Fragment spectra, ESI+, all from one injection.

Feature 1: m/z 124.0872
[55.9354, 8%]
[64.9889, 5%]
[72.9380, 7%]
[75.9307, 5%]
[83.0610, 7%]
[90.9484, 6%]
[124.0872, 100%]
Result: Reads as inorganic or metal-containing ion. This scan alone may not settle the call. (p = 0.78). Retention time: 7.8 min.

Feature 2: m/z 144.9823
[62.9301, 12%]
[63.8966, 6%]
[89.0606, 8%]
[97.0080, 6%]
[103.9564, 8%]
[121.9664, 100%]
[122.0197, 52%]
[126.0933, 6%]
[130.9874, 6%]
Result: Reads as inorganic or metal-containing ion. (p = 0.80). Retention time: 7.8 min.

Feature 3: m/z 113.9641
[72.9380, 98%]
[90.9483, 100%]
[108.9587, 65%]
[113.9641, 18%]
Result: Likely iron adduct ion: FeC2H4NO+. (p = 0.97). Retention time: 7.9 min.

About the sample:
MS platform: Q Exactive
Sample metadata: run type: pooled QC; method: iterative inclusion list acquisition
Title: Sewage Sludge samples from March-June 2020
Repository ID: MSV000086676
